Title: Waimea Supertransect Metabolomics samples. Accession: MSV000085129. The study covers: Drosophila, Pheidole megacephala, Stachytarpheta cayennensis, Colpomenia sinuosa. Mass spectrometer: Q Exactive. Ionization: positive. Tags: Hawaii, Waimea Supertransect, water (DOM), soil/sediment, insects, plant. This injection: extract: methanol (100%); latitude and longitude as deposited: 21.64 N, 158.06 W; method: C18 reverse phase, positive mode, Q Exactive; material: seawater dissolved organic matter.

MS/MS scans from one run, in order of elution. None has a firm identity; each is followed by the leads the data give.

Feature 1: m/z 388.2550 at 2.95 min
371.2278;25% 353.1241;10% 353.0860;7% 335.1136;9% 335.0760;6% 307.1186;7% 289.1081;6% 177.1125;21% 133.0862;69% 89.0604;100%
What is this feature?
[M+NH4]+ of C16H34O9, probably Octaethylene glycol, OCCOCCOCCOCCOCCOCCOCCOCCO. (p = 0.86).
Peak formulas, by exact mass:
  371.2278 C16H35O9+ (NH3 lost)
  177.1125 C8H17O4+ from *CCOCCOCCOCCO
  133.0862 C6H13O3+ from *CCOCCOCCO
  89.0604 C4H9O2+ from *CCOCCO
Possible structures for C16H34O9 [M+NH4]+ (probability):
  Octaethylene glycol, OCCOCCOCCOCCOCCOCCOCCOCCO, p=0.86
  something else, p=0.14

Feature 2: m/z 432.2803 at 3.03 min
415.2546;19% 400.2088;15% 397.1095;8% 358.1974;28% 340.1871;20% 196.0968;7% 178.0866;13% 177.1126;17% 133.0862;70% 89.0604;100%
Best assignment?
Tentative composition C18H42NO10+. (p = 0.76).
Peak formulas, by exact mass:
  415.2546 C18H39O10+ (NH3 lost)
  196.0968 C10H14NO3+
  178.0866 C10H12NO2+
  177.1126 C8H17O4+
  133.0862 C6H13O3+
  89.0604 C4H9O2+

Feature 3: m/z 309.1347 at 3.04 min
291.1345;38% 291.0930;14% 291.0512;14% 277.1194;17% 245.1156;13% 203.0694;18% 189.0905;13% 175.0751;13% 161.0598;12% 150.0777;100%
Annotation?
The ion is C16H21O6+. A better scan would help confirm this.

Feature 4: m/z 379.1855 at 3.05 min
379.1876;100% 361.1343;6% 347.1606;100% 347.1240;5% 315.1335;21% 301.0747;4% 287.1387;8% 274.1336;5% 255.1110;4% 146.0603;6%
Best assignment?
C19H27N2O6+; most likely C19H26N2O6 as [M+H]+. No structure assigned. (p = 0.83).
Peak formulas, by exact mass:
  379.1876 C19H27N2O6+ precursor
  347.1606 C18H23N2O5+ (CH4O lost)
  315.1335 C17H19N2O4+ (C2H8O2 lost)
  287.1387 C16H19N2O3+ (C3H8O3 lost)
  146.0603 C9H8NO+

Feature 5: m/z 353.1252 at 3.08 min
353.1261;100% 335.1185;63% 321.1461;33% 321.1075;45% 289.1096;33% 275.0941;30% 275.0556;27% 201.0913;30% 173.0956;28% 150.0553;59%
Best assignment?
Likely metal adduct ion. (p = 0.53)

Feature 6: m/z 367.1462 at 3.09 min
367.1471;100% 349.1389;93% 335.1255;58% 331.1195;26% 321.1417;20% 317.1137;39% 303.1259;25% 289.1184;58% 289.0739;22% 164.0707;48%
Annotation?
Tentative composition C21H20FN2O3+. A better scan would help confirm this. (p = 0.65).
Peak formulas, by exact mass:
  367.1471 C21H20FN2O3+ precursor
  349.1389 C21H18FN2O2+ (H2O lost)
  331.1195 C21H17NO3+•
  321.1417 C20H18FN2O+ (CH2O2 lost)
  289.0739 C18H11NO3+•
  164.0707 C9H10NO2+

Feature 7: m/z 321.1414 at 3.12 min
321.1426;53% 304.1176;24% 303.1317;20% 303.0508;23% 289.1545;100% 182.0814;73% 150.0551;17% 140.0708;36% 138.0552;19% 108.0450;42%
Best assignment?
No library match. Formula candidates: C14H22N2NaO5+ (score 0.39, explains 77%). Mass differences fit NH3 to 304.1176, H2O to 303.1317.

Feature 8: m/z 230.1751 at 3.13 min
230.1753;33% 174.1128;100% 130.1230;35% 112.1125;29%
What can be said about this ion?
[M+H]+ of C12H23NO3, probably Icaridin, CCC(C)OC(=O)N1CCCCC1CCO. Likely class: Piperidines. (p = 0.81).
Peak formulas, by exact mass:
  230.1753 C12H24NO3+ precursor
  174.1128 C8H16NO3+ from *OC(=O)N1CCCCC1CCO
  130.1230 C7H16NO+ from *N1CCCCC1CCO
  112.1125 C7H14N+
Possible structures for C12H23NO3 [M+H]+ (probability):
  Icaridin, CCC(C)OC(=O)N1CCCCC1CCO, p=0.81
  something else, p=0.19

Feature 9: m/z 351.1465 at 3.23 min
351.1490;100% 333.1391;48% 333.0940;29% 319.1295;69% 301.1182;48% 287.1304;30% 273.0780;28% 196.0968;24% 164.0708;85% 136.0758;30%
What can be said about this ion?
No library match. No confident formula. Mass differences fit H2O to 333.1391, CH2O2 + H2O to 287.1304.

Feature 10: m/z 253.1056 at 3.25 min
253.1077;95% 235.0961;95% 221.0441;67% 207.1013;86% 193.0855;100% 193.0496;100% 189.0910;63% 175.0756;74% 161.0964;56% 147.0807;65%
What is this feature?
Tentative composition C13H17O5+. A better scan would help confirm this. (p = 0.88).
Peak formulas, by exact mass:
  253.1077 C13H17O5+ precursor
  235.0961 C13H15O4+ (H2O lost)
  207.1013 C12H15O3+ (CH2O2 lost)
  193.0855 C11H13O3+ (C2H4O2 lost)
  193.0496 C10H9O4+ (C3H8O lost)
  189.0910 C12H13O2+ (CH2O2 + H2O lost)
  175.0756 C11H11O2+ (C2H6O3 lost)
  161.0964 C11H13O+ (C2H4O4 lost)
  147.0807 C10H11O+

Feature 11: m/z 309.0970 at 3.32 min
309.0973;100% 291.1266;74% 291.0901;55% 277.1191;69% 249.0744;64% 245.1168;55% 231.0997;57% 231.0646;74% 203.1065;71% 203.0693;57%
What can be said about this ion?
Tentative composition C15H17O7+. A better scan would help confirm this. (p = 0.82).
Peak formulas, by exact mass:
  309.0973 C15H17O7+ precursor
  203.1065 C13H15O2+
Possible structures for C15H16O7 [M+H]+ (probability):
  Allamandin, CC=C1C(=O)OC23C=CC4C(C(=O)OC)C(O)OC(OC12)C43, p=0.10
  something else, p=0.90

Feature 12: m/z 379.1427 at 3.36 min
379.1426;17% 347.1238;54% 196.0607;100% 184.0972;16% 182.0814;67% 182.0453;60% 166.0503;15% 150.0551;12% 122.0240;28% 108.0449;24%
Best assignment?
Reads as calcium adduct ion (CaC15H30NO5Cl+). (p = 0.61)

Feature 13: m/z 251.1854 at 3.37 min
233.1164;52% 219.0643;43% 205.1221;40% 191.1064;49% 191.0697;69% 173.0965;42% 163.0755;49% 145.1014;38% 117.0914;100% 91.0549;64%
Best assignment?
The ion is C12H27O5+. A better scan would help confirm this. Some main peaks are unassigned, so the spectrum may be mixed.

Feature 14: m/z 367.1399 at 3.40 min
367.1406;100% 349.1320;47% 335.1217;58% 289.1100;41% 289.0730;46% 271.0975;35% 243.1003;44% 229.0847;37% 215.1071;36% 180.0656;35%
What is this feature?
Tentative composition C18H23O8+. (p = 0.78).
Peak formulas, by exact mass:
  367.1406 C18H23O8+ precursor
  349.1320 C18H21O7+ (H2O lost)
  289.1100 C16H17O5+ (C2H6O3 lost)
  289.0730 C15H13O6+ (C3H10O2 lost)
  271.0975 C16H15O4+ (C2H8O4 lost)
  215.1071 C14H15O2+

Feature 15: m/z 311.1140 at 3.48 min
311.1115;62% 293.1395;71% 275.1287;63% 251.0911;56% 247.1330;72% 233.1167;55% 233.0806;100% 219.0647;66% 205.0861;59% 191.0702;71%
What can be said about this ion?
Tentative composition C15H19O7+. This ion alone may not settle the call. (p = 0.82).
Peak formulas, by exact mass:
  311.1115 C15H19O7+ precursor
  251.0911 C13H15O5+ (C2H4O2 lost)
  233.1167 C14H17O3+ (CH2O4 lost)
  233.0806 C13H13O4+ (C2H6O3 lost)
  219.0647 C12H11O4+ (C3H8O3 lost)
  205.0861 C12H13O3+
  191.0702 C11H11O3+

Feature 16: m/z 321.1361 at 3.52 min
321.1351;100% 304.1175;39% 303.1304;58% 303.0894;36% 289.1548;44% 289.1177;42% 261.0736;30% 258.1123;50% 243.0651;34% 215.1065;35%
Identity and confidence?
Tentative composition C17H21O6+. A better scan would help confirm this.

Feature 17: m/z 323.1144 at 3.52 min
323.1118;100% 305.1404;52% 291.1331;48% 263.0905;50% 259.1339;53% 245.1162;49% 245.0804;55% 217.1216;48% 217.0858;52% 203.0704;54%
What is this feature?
Tentative composition C16H19O7+. (p = 0.79).
Peak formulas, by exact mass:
  323.1118 C16H19O7+ precursor
  245.0804 C14H13O4+ (C2H6O3 lost)
  217.0858 C13H13O3+
  203.0704 C12H11O3+

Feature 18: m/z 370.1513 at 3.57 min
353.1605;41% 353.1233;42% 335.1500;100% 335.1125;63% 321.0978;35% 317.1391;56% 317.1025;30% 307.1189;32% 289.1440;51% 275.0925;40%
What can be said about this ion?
C17H24NO8+; most likely C17H20O8 as [M+NH4]+. No structure assigned. (p = 0.86).
Peak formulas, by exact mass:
  353.1233 C17H21O8+ (NH3 lost)
  335.1125 C17H19O7+ (H2O + NH3 lost)
  321.0978 C16H17O7+ (CH7NO lost)
  317.1025 C17H17O6+ (2 H2O + NH3 lost)
  307.1189 C16H19O6+ (CH5NO2 lost)
  275.0925 C15H15O5+ (C2H9NO3 lost)

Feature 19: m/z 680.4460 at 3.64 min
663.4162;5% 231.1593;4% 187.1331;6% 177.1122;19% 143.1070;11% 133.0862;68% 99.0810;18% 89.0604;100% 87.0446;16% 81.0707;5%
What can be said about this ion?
Tentatively OCCOCCOCCOCCOCCOCCOCCCCOCCOCCOCCOCCOCCOCCOCCO or a related isomer (C30H62O15, [M+NH4]+). (p = 0.52).
Peak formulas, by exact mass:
  663.4162 C30H63O15+ (NH3 lost)
  231.1593 C12H23O4+
  187.1331 C10H19O3+
  177.1122 C8H17O4+
  143.1070 C8H15O2+
  133.0862 C6H13O3+
  99.0810 C6H11O+
  89.0604 C4H9O2+
  87.0446 C4H7O2+
  81.0707 C6H9+
Possible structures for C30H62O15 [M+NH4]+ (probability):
  CCOCCOCCOCCOCCOCCOCCOCCOCCOCCOCCOCCOCCOCCOCCO, p=0.30
  OCCOCCOCCOCCOCCOCCOCCCCOCCOCCOCCOCCOCCOCCOCCO, p=0.17
  something else, p=0.53

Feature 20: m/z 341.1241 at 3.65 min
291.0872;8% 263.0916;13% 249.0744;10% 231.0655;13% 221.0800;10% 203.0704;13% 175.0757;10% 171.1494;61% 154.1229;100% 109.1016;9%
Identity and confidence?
C16H21O8+; most likely C16H20O8 as [M+H]+. No structure assigned. Some main peaks are unassigned, so the spectrum may be mixed.

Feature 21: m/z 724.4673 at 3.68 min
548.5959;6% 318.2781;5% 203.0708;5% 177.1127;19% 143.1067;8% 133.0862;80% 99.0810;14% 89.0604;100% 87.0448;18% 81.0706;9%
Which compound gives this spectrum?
Tentative composition C32H70NO16+. (p = 0.59).
Peak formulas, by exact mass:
  203.0708 C12H11O3+
  177.1127 C8H17O4+
  143.1067 C8H15O2+
  133.0862 C6H13O3+
  99.0810 C6H11O+
  89.0604 C4H9O2+
  87.0448 C4H7O2+
  81.0706 C6H9+
Possible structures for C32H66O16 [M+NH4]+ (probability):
  OCCOCCOCCOCCOCCOCCOCCOCCCCOCCOCCOCCOCCOCCOCCOCCO (in silico), p=0.11
  CCOCCOCCOCCOCCOCCOCCOCCOCCOCCOCCOCCOCCOCCOCCOCCO, p=0.04
  something else, p=0.85

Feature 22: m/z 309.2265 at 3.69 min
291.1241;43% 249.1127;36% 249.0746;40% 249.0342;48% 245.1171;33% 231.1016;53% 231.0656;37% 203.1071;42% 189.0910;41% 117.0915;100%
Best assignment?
The ion is C15H33O6+. A better scan would help confirm this. Some main peaks are unassigned, so the spectrum may be mixed.

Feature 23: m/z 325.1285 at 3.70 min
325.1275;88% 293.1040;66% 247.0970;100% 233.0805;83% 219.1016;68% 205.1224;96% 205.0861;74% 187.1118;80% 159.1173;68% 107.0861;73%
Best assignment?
Tentative composition C16H21O7+. A better scan would help confirm this. (p = 0.82).
Peak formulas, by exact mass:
  325.1275 C16H21O7+ precursor
  293.1040 C15H17O6+ (CH4O lost)
  247.0970 C14H15O4+ (C2H6O3 lost)
  233.0805 C13H13O4+ (C3H8O3 lost)
  219.1016 C13H15O3+
  205.1224 C13H17O2+
  205.0861 C12H13O3+
  187.1118 C13H15O+
  159.1173 C12H15+
  107.0861 C8H11+

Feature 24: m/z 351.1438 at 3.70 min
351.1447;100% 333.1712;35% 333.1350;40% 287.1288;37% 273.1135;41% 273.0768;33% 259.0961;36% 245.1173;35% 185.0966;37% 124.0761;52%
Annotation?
C18H23O7+; most likely C18H22O7 as [M+H]+. No structure assigned. A better scan would help confirm this. (p = 0.75).
Peak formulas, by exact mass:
  351.1447 C18H23O7+ precursor
  333.1350 C18H21O6+ (H2O lost)
  287.1288 C17H19O4+ (CH2O2 + H2O lost)
  273.1135 C16H17O4+ (C2H6O3 lost)
  273.0768 C15H13O5+ (C3H10O2 lost)
  259.0961 C15H15O4+ (C3H8O3 lost)
  245.1173 C15H17O3+
  185.0966 C13H13O+

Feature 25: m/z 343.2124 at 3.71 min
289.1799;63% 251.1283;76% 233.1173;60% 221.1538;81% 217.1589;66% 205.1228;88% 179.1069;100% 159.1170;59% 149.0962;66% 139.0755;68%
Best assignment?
C18H31O6+; most likely C18H30O6 as [M+H]+. No structure assigned. (p = 0.90).
Peak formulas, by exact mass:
  289.1799 C18H25O3+ (3 H2O lost)
  221.1538 C14H21O2+
  217.1589 C15H21O+
  179.1069 C11H15O2+
  159.1170 C12H15+
  149.0962 C10H13O+
  139.0755 C8H11O2+

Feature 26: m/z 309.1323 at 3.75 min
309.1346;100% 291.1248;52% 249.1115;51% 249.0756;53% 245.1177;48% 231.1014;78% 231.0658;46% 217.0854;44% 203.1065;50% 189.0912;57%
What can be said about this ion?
C16H21O6+; most likely C16H20O6 as [M+H]+. No structure assigned. (p = 0.82).
Peak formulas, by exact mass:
  309.1346 C16H21O6+ precursor
  291.1248 C16H19O5+ (H2O lost)
  249.1115 C14H17O4+ (C2H4O2 lost)
  249.0756 C13H13O5+ (C3H8O lost)
  245.1177 C15H17O3+ (CH2O2 + H2O lost)
  231.1014 C14H15O3+ (C2H6O3 lost)
  231.0658 C13H11O4+ (C3H10O2 lost)
  217.0854 C13H13O3+ (C3H8O3 lost)
  203.1065 C13H15O2+
  189.0912 C12H13O2+

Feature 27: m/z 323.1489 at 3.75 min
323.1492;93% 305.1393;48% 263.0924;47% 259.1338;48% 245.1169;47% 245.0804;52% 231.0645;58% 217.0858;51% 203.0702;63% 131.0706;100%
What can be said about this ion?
C17H23O6+; most likely C17H22O6 as [M+H]+. No structure assigned. (p = 0.88).
Peak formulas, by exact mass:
  323.1492 C17H23O6+ precursor
  305.1393 C17H21O5+ (H2O lost)
  263.0924 C14H15O5+ (C3H8O lost)
  259.1338 C16H19O3+ (CH2O2 + H2O lost)
  245.1169 C15H17O3+ (C2H6O3 lost)
  245.0804 C14H13O4+ (C3H10O2 lost)
  217.0858 C13H13O3+
  203.0702 C12H11O3+
  131.0706 C6H11O3+

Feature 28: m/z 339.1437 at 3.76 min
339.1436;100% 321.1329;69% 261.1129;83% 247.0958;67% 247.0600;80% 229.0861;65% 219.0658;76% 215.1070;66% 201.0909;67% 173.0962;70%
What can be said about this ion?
Likely metal adduct ion. (p = 0.51)

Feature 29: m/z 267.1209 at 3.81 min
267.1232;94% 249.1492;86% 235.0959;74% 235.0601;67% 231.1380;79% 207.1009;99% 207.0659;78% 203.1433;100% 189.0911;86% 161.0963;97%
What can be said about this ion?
Tentative composition C14H19O5+. A better scan would help confirm this. (p = 0.80).
Peak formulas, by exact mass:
  267.1232 C14H19O5+ precursor
  235.0959 C13H15O4+ (CH4O lost)
  207.0659 C11H11O4+ (C3H8O lost)
  189.0911 C12H13O2+ (C2H6O3 lost)
  161.0963 C11H13O+

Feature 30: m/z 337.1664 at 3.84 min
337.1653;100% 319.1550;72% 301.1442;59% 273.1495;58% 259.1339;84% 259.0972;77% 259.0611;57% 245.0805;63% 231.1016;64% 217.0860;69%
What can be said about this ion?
C18H25O6+; most likely C18H24O6 as [M+H]+. No structure assigned. (p = 0.89).
Peak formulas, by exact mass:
  337.1653 C18H25O6+ precursor
  319.1550 C18H23O5+ (H2O lost)
  301.1442 C18H21O4+ (2 H2O lost)
  273.1495 C17H21O3+ (CH2O2 + H2O lost)
  259.1339 C16H19O3+ (C2H6O3 lost)
  259.0972 C15H15O4+ (C3H10O2 lost)
  231.1016 C14H15O3+
  217.0860 C13H13O3+
